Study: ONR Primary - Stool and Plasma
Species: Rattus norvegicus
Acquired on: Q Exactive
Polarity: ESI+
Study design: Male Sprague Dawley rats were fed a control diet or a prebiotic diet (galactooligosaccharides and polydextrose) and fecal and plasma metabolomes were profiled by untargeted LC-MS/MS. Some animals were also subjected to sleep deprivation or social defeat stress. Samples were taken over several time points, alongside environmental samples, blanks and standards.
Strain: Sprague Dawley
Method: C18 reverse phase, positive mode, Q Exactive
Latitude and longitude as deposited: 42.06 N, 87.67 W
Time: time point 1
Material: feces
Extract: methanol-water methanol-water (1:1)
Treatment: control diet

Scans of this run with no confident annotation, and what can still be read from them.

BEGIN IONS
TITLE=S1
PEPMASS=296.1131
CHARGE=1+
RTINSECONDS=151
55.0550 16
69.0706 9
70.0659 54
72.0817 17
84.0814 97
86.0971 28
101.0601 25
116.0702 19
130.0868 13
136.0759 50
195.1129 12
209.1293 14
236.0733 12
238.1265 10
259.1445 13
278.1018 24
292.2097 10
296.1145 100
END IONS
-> Ion C14H18NO6+, likely [M+H]+ of C14H17NO6; structure open. A better scan would help confirm this.
Fragment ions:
  296.1145 C14H18NO6+ precursor
  278.1018 C14H16NO5+ (loss of H2O)
  136.0759 C8H10NO+
  130.0868 C6H12NO2+
  116.0702 C5H10NO2+
  101.0601 C5H9O2+
  86.0971 C5H12N+
  84.0814 C5H10N+
  72.0817 C4H10N+
  70.0659 C4H8N+
  69.0706 C5H9+
  55.0550 C4H7+

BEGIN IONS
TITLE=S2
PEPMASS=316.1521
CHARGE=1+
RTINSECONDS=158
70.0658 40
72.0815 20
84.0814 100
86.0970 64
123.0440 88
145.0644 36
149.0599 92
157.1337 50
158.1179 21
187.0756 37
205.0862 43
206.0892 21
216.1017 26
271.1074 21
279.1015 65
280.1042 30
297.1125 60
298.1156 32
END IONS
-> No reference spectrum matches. Formula: undetermined. Low-mass fragments fit 158.1179 C8H16NO2+, 157.1337 C8H17N2O+, 123.0440 C7H7O2+, 86.0970 C5H12N+, 84.0814 C5H10N+, 72.0815 C4H10N+, 70.0658 C4H8N+.

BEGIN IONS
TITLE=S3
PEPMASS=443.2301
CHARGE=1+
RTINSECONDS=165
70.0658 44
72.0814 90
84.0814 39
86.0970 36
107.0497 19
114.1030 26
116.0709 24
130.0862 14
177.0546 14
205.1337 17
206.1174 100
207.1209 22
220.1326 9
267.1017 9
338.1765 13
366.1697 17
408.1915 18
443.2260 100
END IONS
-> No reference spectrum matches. Formula: undetermined. Low-mass fragments fit 130.0862 C6H12NO2+, 116.0709 C5H10NO2+, 114.1030 C5H12N3+, 107.0497 C7H7O+, 86.0970 C5H12N+, 84.0814 C5H10N+, 72.0814 C4H10N+, 70.0658 C4H8N+.

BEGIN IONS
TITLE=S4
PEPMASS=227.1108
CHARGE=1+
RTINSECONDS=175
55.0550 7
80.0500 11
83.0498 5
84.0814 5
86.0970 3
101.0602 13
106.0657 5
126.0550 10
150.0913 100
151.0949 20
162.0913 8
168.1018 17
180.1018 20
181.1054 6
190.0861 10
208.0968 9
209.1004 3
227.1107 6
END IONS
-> Ion C11H16NO4+, likely [M+H]+ of C11H15NO4; structure open. What was isolated is the M+1 isotope of that ion.

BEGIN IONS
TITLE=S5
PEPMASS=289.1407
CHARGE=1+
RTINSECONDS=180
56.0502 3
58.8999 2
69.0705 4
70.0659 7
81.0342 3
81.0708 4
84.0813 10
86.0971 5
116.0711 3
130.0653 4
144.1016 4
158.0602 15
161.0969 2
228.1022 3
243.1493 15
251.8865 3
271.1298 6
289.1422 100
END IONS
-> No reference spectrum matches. Formula: undetermined. Mass differences fit H2O to 271.1298. Low-mass fragments fit 130.0653 C9H8N+, 116.0711 C5H10NO2+, 86.0971 C5H12N+, 84.0813 C5H10N+, 81.0342 C5H5O+, 70.0659 C4H8N+, 69.0705 C5H9+, 56.0502 C3H6N+.

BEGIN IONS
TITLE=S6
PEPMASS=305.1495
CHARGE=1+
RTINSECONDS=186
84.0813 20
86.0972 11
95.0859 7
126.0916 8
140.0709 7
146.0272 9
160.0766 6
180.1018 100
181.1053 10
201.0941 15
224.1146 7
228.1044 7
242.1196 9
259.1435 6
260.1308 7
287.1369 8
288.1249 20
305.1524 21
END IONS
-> Ion formula C16H21N2O4+; adduct and structure open. A better scan would help confirm this.
Fragment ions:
  305.1524 C16H21N2O4+ precursor
  259.1435 C15H19N2O2+ (loss of CH2O2)
  180.1018 C10H14NO2+
  160.0766 C10H10NO+
  140.0709 C7H10NO2+
  126.0916 C7H12NO+
  95.0859 C7H11+
  86.0972 C5H12N+
  84.0813 C5H10N+

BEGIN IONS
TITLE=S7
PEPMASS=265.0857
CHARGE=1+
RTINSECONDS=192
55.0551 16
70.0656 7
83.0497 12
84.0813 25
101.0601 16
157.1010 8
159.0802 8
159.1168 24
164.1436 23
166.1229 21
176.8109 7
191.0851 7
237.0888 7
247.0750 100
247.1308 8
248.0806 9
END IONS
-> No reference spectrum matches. Formula: undetermined. Mass differences fit H2O to 247.0750. Low-mass fragments fit 101.0601 C5H9O2+, 84.0813 C5H10N+, 83.0497 C5H7O+, 70.0656 C4H8N+.

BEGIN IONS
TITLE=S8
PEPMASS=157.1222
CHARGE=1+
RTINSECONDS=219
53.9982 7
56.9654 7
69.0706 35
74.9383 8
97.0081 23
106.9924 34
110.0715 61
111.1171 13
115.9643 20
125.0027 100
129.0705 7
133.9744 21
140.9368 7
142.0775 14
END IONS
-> Best ion formula, uncertain: C9H17O2+. Some main peaks are unassigned, so the spectrum may be mixed.

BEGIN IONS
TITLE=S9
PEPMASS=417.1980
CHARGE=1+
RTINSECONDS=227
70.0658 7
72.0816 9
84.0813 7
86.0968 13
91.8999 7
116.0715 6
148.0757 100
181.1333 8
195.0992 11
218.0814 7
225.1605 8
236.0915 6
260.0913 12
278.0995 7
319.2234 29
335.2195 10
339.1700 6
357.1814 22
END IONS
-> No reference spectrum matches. Formula: undetermined. Low-mass fragments fit 86.0968 C5H12N+, 84.0813 C5H10N+, 70.0658 C4H8N+.

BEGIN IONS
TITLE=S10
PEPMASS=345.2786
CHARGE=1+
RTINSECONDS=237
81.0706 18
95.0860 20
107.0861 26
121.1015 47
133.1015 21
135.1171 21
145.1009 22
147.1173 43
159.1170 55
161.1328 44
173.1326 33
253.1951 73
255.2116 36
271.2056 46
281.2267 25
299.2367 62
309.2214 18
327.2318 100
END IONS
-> Ion formula C23H37O2+; adduct and structure open. Likely class: Steroids and steroid derivatives. A better scan would help confirm this.
Chance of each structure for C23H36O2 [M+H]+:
  CC(=O)C(C)C1CCC2C3CC=C4CC(O)CCC4(C)C3CCC12C, p=0.17
  other, p=0.83
Fragment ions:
  299.2367 C21H31O+ (loss of C2H6O)
  281.2267 C21H29+ (loss of C2H8O2)
  271.2056 C19H27O+ (loss of C4H10O)
  255.2116 C19H27+ (loss of C4H10O2)
  173.1326 C13H17+
  161.1328 C12H17+
  159.1170 C12H15+
  147.1173 C11H15+
  145.1009 C11H13+
  135.1171 C10H15+
  133.1015 C10H13+
  121.1015 C9H13+
  107.0861 C8H11+
  95.0860 C7H11+
  81.0706 C6H9+

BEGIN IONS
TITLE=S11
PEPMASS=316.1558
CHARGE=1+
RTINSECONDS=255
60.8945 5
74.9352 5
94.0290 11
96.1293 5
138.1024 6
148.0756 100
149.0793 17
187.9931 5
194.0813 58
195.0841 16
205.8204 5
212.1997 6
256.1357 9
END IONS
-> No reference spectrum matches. Formula: undetermined. Low-mass fragments fit 138.1024 C7H12N3+, 94.0290 C5H4NO+.

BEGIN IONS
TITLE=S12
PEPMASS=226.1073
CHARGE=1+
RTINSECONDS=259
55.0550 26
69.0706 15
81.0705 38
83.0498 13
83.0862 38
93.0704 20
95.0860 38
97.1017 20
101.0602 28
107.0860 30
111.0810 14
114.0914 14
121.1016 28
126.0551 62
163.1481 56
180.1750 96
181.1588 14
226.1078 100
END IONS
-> Ion C11H16NO4+, likely [M+H]+ of C11H15NO4; structure open. A better scan would help confirm this.
Chance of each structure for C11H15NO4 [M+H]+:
  Cc1c(O)c(=O)ccn1C1CCC(CO)O1, p=0.18
  5-(3-hydroxy-2-methyl-4-oxo-1-pyridinyl)pentanoic acid, Cc1c(O)c(=O)ccn1CCCCC(=O)O, p=0.06
  Cc1cn(C2CCC(CO)O2)c(=O)cc1O, p=0.04
  other, p=0.72
Fragment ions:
  226.1078 C11H16NO4+ precursor
  126.0551 C6H8NO2+
  121.1016 C9H13+
  114.0914 C6H12NO+
  111.0810 C7H11O+
  107.0860 C8H11+
  101.0602 C5H9O2+
  97.1017 C7H13+
  95.0860 C7H11+
  93.0704 C7H9+
  83.0862 C6H11+
  83.0498 C5H7O+
  81.0705 C6H9+
  69.0706 C5H9+
  55.0550 C4H7+

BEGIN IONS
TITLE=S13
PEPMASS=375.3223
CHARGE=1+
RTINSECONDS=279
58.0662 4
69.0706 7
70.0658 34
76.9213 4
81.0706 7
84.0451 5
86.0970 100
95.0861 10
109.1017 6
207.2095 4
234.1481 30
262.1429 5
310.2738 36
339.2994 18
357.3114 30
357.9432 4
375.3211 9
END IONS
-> Best ion formula, uncertain: C20H43N2O4+. A better scan would help confirm this.
Fragment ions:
  375.3211 C20H43N2O4+ precursor
  357.3114 C20H41N2O3+ (loss of H2O)
  310.2738 C19H36NO2+ (loss of CH7NO2)
  109.1017 C8H13+
  95.0861 C7H11+
  86.0970 C5H12N+
  84.0451 C4H6NO+
  81.0706 C6H9+
  70.0658 C4H8N+
  69.0706 C5H9+

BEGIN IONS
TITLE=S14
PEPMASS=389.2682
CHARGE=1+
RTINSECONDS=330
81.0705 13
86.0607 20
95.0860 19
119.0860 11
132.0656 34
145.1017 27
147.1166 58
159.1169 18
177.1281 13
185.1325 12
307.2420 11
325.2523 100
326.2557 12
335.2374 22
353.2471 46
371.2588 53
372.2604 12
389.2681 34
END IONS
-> Ion C24H37O4+, likely [M+H]+ of C24H36O4; structure open. Likely class: Steroids and steroid derivatives.
Chance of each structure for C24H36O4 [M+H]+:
  3,12-Diketocholanic acid, CC(CCC(=O)O)C1CCC2C3CCC4CC(=O)CCC4(C)C3CC(=O)C12C, p=0.48
  7,12-Dioxo-5beta-cholan-24-oic acid, CC(CCC(=O)O)C1CCC2C3C(=O)CC4CCCCC4(C)C3CC(=O)C12C, p=0.04
  CC(CCC(=O)O)C1CCC2C3CCC4CCCC(=O)C4(C)C3CC(=O)C12C, p=0.04
  3,7-Diketocholanic acid, CC(CCC(=O)O)C1CCC2C3C(=O)CC4CC(=O)CCC4(C)C3CCC12C, p=0.03
  other, p=0.41
Fragment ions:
  389.2681 C24H37O4+ precursor
  371.2588 C24H35O3+ (loss of H2O)
  353.2471 C24H33O2+ (loss of 2 H2O)
  335.2374 C24H31O+ (loss of 3 H2O)
  325.2523 C23H33O+ (loss of CH2O2 + H2O)
  307.2420 C23H31+ (loss of CH6O4)
  185.1325 C14H17+
  177.1281 C12H17O+
  159.1169 C12H15+
  147.1166 C11H15+
  145.1017 C11H13+
  119.0860 C9H11+
  95.0860 C7H11+
  81.0705 C6H9+

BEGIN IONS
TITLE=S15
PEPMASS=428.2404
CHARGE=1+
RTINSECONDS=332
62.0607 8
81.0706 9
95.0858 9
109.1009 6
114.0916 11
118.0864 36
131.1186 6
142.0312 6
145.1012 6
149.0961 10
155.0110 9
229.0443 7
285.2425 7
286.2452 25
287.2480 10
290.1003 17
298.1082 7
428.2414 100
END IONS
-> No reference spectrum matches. Formula: undetermined. Low-mass fragments fit 149.0961 C10H13O+, 145.1012 C11H13+, 131.1186 C6H15N2O+, 118.0864 C5H12NO2+, 114.0916 C6H12NO+, 109.1009 C8H13+, 95.0858 C7H11+, 81.0706 C6H9+, 62.0607 C2H8NO+.

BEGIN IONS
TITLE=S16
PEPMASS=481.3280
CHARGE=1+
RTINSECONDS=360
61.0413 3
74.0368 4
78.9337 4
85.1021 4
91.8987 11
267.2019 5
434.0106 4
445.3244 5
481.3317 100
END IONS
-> Best ion formula, uncertain: C29H46NaO4+. This ion alone may not settle the call.

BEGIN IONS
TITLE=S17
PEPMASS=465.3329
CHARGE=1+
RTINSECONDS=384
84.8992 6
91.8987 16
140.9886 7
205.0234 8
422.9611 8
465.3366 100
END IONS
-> Best ion formula, uncertain: C24H50O6P+. This ion alone may not settle the call.

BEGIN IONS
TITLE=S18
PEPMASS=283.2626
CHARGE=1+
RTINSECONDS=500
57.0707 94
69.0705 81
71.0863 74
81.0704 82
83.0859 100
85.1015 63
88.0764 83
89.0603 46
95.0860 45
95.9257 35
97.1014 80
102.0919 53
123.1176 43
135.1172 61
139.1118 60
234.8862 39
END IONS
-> Ion C18H35O2+, likely [M+H]+ of C18H34O2; structure open. Likely class: Fatty Acyls.
Fragment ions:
  139.1118 C9H15O+
  135.1172 C10H15+
  123.1176 C9H15+
  97.1014 C7H13+
  95.0860 C7H11+
  85.1015 C6H13+
  83.0859 C6H11+
  81.0704 C6H9+
  71.0863 C5H11+
  69.0705 C5H9+
  57.0707 C4H9+

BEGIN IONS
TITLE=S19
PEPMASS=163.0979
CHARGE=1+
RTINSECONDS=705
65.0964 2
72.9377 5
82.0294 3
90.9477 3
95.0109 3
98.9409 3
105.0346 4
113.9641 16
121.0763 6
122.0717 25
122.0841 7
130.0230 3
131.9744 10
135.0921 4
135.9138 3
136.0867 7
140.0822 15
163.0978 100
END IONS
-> Ion formula C8H11N4+; adduct and structure open. A better scan would help confirm this.
